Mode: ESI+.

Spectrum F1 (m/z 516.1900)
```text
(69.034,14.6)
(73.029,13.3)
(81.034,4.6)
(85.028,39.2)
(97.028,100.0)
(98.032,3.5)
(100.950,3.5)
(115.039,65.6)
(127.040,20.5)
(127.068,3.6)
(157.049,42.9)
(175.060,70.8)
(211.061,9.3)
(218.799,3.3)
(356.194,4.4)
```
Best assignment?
Tentative composition C19H34NO15+. (p = 0.51). Retention 0.5 min.

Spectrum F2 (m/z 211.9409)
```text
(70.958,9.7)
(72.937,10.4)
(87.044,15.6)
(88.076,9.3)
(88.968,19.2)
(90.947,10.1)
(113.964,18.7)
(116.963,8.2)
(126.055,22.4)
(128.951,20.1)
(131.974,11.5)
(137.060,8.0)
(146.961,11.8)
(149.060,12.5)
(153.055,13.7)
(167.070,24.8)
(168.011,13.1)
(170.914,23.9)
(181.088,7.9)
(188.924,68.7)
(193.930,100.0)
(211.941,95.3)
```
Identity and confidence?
Neutral losses: H2O to 193.930, HPO3 to 131.974, H3PO4 to 113.964. No formula scored well. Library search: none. Retention 0.5 min.

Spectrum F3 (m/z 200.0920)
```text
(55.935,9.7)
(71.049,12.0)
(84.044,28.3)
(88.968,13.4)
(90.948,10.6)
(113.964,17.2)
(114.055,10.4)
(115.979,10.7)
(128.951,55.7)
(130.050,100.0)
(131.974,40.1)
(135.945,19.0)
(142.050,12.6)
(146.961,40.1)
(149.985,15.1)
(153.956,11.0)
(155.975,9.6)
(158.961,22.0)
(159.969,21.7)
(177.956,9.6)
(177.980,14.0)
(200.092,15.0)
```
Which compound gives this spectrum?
Neutral losses: C5H7NO3 to 71.049. Fragments: 142.050 C6H8NO3+, 130.050 C5H8NO3+, 84.044 C4H6NO+, 71.049 C4H7O+. C9H14NO4+; most likely C9H13NO4 as [M+H]+. No structure assigned. Some main peaks are unassigned, so the spectrum may be mixed. Retention 0.5 min.

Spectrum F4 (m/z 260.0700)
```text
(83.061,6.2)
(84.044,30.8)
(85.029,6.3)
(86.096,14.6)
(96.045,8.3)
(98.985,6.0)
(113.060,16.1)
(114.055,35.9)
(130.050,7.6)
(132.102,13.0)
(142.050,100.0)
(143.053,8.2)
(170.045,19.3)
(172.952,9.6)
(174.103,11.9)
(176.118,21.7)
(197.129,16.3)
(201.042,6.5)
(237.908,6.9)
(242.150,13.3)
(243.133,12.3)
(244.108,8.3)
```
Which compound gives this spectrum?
By mass alone: 142.050 C6H8NO3+, 114.055 C5H8NO2+, 84.044 C4H6NO+. Often a marker: 84.044 (glutamate or glutamine fragment); isomers are possible. Tentative formulas, best first: C9H14N3O4S+ 0.21. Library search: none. Retention 0.5 min.

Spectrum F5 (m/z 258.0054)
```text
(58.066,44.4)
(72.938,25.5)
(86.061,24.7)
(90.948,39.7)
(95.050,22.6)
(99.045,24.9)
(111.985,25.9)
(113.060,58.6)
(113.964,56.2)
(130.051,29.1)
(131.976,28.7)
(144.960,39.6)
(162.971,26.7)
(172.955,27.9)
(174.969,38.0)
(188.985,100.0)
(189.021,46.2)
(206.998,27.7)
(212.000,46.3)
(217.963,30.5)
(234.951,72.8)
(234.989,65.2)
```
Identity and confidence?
Neutral losses: CH2O2 to 212.000. No formula scored well. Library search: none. Retention 0.6 min.

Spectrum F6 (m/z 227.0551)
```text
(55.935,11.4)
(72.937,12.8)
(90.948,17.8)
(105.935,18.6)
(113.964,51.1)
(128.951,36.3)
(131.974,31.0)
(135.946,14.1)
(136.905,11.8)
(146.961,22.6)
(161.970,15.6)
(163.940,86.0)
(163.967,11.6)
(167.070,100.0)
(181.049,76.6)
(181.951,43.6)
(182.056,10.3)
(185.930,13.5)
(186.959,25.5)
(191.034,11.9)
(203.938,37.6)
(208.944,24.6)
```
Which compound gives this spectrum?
Neutral losses: 2 H2O to 191.034, CH2O2 to 181.049. Tentative composition C10H11O6+. Some main peaks are unassigned, so the spectrum may be mixed. Retention 0.6 min.

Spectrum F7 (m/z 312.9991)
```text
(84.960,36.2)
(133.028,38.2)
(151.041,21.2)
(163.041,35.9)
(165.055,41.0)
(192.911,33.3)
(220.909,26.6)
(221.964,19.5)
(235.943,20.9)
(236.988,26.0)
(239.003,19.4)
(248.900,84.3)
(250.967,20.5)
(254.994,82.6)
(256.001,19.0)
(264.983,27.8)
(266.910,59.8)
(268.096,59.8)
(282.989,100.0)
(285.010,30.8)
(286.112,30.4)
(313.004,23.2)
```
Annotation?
Neutral losses: CH2O to 282.989. No formula scored well. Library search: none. Retention 0.7 min.

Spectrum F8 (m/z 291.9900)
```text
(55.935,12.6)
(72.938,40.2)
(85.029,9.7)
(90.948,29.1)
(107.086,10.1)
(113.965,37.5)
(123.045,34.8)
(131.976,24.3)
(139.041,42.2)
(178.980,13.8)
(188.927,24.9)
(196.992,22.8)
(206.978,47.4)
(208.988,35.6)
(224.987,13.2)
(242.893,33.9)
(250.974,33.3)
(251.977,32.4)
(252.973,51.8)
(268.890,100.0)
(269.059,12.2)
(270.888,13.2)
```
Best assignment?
By mass alone: 85.029 C4H5O2+. No formula scored well. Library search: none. Retention 0.8 min.

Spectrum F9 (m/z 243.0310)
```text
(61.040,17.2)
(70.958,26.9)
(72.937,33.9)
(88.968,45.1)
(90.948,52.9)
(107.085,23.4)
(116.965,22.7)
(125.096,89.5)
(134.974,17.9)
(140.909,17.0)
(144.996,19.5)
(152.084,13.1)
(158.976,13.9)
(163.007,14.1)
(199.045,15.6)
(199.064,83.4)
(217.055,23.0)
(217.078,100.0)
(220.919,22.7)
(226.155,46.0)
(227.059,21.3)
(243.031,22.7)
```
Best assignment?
Probably not a sample metabolite as such: iron adduct ion, FeC7H13N3O3+. A better scan would help confirm this. (p = 0.69). Retention 0.8 min.

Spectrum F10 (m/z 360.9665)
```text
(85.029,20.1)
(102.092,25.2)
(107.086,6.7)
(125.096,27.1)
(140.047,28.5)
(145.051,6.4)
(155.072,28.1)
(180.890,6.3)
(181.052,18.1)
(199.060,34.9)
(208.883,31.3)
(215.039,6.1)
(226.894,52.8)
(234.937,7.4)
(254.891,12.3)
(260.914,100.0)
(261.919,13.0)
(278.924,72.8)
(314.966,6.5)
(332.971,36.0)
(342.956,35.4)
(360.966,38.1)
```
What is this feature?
Neutral losses: H2O to 342.956, CO to 332.971. By mass alone: 107.086 C8H11+, 85.029 C4H5O2+. No formula scored well. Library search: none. Retention 0.8 min.

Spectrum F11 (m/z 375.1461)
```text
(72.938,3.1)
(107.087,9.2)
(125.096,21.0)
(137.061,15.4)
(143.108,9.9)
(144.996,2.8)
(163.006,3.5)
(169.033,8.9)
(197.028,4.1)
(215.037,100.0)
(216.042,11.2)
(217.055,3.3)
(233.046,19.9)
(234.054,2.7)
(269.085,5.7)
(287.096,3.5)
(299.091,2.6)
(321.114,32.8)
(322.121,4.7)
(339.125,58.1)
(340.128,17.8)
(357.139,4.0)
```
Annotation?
Neutral losses: 2 H2O to 339.125, 3 H2O to 321.114. Tentative composition C12H24N4NaO8+. Another ion of the same compound would help confirm this. (p = 0.69). Retention 0.8 min.

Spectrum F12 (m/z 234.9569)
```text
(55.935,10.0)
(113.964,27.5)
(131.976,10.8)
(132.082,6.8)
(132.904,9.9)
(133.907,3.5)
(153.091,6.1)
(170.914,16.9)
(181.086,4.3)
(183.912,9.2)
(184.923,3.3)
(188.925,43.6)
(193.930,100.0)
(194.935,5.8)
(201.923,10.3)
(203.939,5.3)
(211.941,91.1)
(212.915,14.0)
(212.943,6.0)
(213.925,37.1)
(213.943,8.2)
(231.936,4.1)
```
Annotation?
Reads as inorganic or metal-containing ion. (p = 0.80). Retention 0.8 min.

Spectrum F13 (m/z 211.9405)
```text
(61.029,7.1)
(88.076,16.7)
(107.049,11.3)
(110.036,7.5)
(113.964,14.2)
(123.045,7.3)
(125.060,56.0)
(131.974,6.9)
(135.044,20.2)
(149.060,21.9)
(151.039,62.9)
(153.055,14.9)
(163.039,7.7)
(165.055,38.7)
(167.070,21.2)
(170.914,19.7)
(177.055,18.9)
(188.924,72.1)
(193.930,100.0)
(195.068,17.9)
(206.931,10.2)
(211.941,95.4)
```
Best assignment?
Neutral losses: H2O to 193.930, H3PO4 to 113.964. No formula scored well. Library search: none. Retention 0.8 min.

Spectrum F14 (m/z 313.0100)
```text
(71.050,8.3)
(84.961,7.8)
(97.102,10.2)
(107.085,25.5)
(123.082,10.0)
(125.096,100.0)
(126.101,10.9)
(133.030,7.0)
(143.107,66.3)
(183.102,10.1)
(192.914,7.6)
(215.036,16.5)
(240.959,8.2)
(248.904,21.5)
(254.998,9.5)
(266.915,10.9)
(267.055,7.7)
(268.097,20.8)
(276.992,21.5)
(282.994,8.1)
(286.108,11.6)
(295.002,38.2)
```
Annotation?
By mass alone: 107.085 C8H11+, 97.102 C7H13+. No formula scored well. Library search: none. Retention 0.8 min.

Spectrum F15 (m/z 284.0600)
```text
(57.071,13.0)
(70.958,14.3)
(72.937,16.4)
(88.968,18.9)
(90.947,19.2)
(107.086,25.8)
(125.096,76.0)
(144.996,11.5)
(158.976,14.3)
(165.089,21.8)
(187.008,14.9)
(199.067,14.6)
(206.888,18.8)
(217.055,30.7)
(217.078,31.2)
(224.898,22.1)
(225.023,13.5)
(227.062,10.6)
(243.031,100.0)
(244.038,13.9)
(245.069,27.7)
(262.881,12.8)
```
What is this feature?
By mass alone: 107.086 C8H11+, 57.071 C4H9+. No formula scored well. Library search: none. Retention 0.8 min.

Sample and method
Sample origin: Homo sapiens
Mass spectrometer: Q Exactive
Preparation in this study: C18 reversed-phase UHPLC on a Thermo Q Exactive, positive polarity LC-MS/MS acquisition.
Material: feces
Method: C18 RP-UHPLC, positive mode, Q Exactive
Project: ONR HumanStudy
Keywords: Sleep
Repository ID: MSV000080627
